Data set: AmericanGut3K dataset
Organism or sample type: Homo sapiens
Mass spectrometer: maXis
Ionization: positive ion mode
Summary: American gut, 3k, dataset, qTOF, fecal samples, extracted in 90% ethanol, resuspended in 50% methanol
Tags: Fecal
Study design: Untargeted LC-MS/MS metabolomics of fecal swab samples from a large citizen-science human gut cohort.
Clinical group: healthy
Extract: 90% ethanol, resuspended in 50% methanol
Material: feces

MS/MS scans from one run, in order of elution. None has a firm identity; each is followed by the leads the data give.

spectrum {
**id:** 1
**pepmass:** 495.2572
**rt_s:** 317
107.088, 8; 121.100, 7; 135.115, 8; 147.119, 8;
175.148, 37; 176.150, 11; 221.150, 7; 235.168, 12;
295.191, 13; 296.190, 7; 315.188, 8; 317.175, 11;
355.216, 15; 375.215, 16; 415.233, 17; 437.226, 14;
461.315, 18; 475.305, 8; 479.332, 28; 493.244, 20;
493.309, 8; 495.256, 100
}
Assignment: Best ion formula, uncertain: C24H40NaO9+. This scan alone may not settle the call.

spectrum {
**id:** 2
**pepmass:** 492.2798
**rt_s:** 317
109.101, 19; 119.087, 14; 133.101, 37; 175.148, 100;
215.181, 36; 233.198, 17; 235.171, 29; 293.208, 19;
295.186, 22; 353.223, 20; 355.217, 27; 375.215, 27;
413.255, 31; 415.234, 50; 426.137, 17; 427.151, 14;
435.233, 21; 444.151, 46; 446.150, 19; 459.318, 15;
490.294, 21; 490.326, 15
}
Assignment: Best ion formula, uncertain: C23H42NO10+. This scan alone may not settle the call.

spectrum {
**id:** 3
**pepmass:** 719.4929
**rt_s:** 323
119.084, 3; 185.131, 4; 215.176, 4; 221.153, 5 (C14H21O2+);
247.169, 4; 321.258, 3; 339.267, 8; 355.265, 7;
357.278, 100 (C24H37O2+); 358.280, 32; 359.284, 5; 373.274, 10 (C24H37O3+);
374.277, 4; 375.286, 10; 410.324, 5
}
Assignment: Best ion formula, uncertain: C36H72NaO12+. Another ion of the same compound would help confirm this.

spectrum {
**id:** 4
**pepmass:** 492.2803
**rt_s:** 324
81.069, 4; 85.066, 5; 105.070, 9 (C8H9+); 107.084, 9;
119.084, 21 (C9H11+); 123.116, 3; 133.100, 15 (C10H13+); 147.116, 4;
157.101, 3; 171.121, 3; 175.148, 100 (C13H19+); 176.151, 13;
193.122, 3; 215.177, 7; 235.165, 3; 293.211, 3;
353.229, 4 (C20H33O5+ loss of C3H9NO5); 355.210, 7 (C19H31O6+ loss of C4H11NO4); 413.264, 6; 415.235, 34;
444.145, 6; 489.278, 4
}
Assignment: Likely formula C23H38O10 ([M+NH4]+, ion C23H42NO10+). Likely class: Carboxylic acids and derivatives.
Chance of each structure for C23H38O10 [M+NH4]+: 9% (4,6,7,9-tetraacetyloxy-5-propyldecan-2-yl) acetate, CCCC(C(CC(C)OC(C)=O)OC(C)=O)C(OC(C)=O)C(CC(C)OC(C)=O)OC(C)=O; 5% CCCC(CC(CC(CC(CC(C)OC(C)=O)OC(C)=O)OC(C)=O)OC(C)=O)OC(C)=O (in silico); 86% other

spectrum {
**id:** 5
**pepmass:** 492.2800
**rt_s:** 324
95.085, 3; 105.071, 8; 119.087, 9; 133.102, 8 (C10H13+);
135.115, 4; 175.148, 100 (C13H19+); 176.153, 12; 235.173, 4;
293.213, 3; 295.202, 4; 355.210, 8 (C19H31O6+ loss of C4H11NO4); 375.213, 3;
415.231, 30 (C21H35O8+ loss of C2H7NO2); 416.240, 8; 444.146, 4; 473.359, 3
}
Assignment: Likely formula C23H38O10 ([M+NH4]+, ion C23H42NO10+). Likely class: Carboxylic acids and derivatives.
Chance of each structure for C23H38O10 [M+NH4]+: 9% (4,6,7,9-tetraacetyloxy-5-propyldecan-2-yl) acetate, CCCC(C(CC(C)OC(C)=O)OC(C)=O)C(OC(C)=O)C(CC(C)OC(C)=O)OC(C)=O; 5% CCCC(CC(CC(CC(CC(C)OC(C)=O)OC(C)=O)OC(C)=O)OC(C)=O)OC(C)=O (in silico); 86% other

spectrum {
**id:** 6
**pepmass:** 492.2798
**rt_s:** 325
79.056, 4; 81.068, 5; 109.103, 4; 119.085, 20 (C9H11+);
133.100, 17 (C10H13+); 147.115, 7; 149.131, 5; 175.147, 100 (C13H19+);
176.149, 9; 205.115, 4; 215.180, 4 (C16H23+); 233.194, 6;
353.234, 7; 355.205, 4; 375.216, 9 (C22H31O5+ loss of CH11NO5); 413.254, 10 (C22H37O7+ loss of CH5NO3);
415.233, 61 (C21H35O8+ loss of C2H7NO2); 416.240, 11 (C21H36O8+•); 417.237, 5; 435.240, 6;
444.153, 4; 489.297, 4
}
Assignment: Likely formula C23H38O10 ([M+NH4]+, ion C23H42NO10+). Likely class: Carboxylic acids and derivatives.
Chance of each structure for C23H38O10 [M+NH4]+: 9% (4,6,7,9-tetraacetyloxy-5-propyldecan-2-yl) acetate, CCCC(C(CC(C)OC(C)=O)OC(C)=O)C(OC(C)=O)C(CC(C)OC(C)=O)OC(C)=O; 5% CCCC(CC(CC(CC(CC(C)OC(C)=O)OC(C)=O)OC(C)=O)OC(C)=O)OC(C)=O (in silico); 86% other

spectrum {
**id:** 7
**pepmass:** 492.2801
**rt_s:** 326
81.068, 6; 95.087, 6; 117.068, 5; 119.083, 23;
125.094, 6; 134.103, 5; 139.074, 5; 147.114, 9;
149.134, 8; 175.147, 100 (C13H19+); 176.152, 18; 177.125, 5;
355.209, 10 (C19H31O6+ loss of C4H11NO4); 356.198, 5; 415.233, 30 (C21H35O8+ loss of C2H7NO2); 416.235, 10;
419.172, 7; 421.128, 6; 437.201, 5; 443.199, 5;
444.149, 15; 453.340, 11
}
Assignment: Likely formula C23H38O10 ([M+NH4]+, ion C23H42NO10+). This scan alone may not settle the call.

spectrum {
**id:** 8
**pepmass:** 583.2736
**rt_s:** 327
87.044, 6 (C4H7O2+); 119.087, 6; 133.085, 5 (C6H13O3+); 145.102, 14 (C11H13+);
146.057, 8; 159.105, 5; 171.140, 7; 192.062, 9;
201.163, 11 (C15H21+); 341.209, 5 (C20H30NaO3+); 347.231, 4; 355.266, 5;
398.158, 4; 401.228, 5; 403.212, 18; 461.246, 9 (C24H38NaO7+ loss of C3H6O5);
463.233, 10 (C25H35O8+ loss of C2H9NaO4); 522.257, 5; 523.253, 25; 524.261, 6;
581.293, 68; 583.273, 100 (precursor)
}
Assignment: Best ion formula, uncertain: C27H44NaO12+. This scan alone may not settle the call.

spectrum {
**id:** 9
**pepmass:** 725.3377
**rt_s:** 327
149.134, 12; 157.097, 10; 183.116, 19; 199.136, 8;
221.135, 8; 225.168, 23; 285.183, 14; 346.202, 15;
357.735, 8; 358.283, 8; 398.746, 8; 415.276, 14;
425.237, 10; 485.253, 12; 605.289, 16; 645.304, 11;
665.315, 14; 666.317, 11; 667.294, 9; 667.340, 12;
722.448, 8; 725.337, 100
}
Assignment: Best ion formula, uncertain: C34H54NaO15+. This scan alone may not settle the call.

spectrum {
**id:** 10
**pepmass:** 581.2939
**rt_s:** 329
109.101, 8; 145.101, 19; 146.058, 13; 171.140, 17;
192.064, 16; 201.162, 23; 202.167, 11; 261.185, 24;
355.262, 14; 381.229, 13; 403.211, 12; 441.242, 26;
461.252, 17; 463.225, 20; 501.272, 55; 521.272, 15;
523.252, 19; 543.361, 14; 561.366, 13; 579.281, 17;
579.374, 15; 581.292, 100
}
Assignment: Best ion formula, uncertain: C30H45O11+. This scan alone may not settle the call.

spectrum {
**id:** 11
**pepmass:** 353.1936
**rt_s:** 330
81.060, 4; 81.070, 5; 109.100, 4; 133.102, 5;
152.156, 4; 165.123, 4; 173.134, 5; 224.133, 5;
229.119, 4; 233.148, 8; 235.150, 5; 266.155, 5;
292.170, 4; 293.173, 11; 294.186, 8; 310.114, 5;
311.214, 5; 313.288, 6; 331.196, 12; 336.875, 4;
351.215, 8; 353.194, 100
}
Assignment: Best ion formula, uncertain: C17H30NaO6+. This scan alone may not settle the call.

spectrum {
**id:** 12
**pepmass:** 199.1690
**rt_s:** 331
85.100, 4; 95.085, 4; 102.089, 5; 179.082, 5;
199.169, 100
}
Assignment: Best ion formula, uncertain: C12H23O2+.

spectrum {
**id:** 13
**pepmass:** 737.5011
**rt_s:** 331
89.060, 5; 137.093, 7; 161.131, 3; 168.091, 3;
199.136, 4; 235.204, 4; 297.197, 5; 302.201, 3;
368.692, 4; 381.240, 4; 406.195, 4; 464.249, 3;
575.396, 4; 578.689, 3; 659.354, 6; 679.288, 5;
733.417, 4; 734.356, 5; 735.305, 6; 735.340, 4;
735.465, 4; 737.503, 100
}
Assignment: Best ion formula, uncertain: C36H74NaO13+. Another ion of the same compound would help confirm this.

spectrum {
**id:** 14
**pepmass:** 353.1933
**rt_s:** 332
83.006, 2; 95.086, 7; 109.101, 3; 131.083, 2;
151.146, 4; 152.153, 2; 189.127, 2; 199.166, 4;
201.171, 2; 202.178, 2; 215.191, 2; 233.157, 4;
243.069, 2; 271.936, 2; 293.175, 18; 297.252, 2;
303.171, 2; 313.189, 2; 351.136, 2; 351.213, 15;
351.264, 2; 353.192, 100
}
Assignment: Best ion formula, uncertain: C17H30NaO6+.

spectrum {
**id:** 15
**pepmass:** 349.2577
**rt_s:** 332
81.069, 6 (C6H9+); 95.086, 11 (C7H11+); 151.148, 14 (C11H19+ loss of C7H18O6); 199.169, 100 (C12H23O2+ (piece *CCOC(=O)CCCCCCCCC));
200.174, 9; 211.169, 10; 271.190, 11 (C15H27O4+ loss of C3H10O2)
}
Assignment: Likely 2-[2-[2-(2-hydroxyethoxy)ethoxy]ethoxy]ethyl decanoate, CCCCCCCCCC(=O)OCCOCCOCCOCCO (C18H36O6, [M+H]+).
Chance of each structure for C18H36O6 [M+H]+: 71% 2-[2-[2-(2-hydroxyethoxy)ethoxy]ethoxy]ethyl decanoate, CCCCCCCCCC(=O)OCCOCCOCCOCCO; 29% other
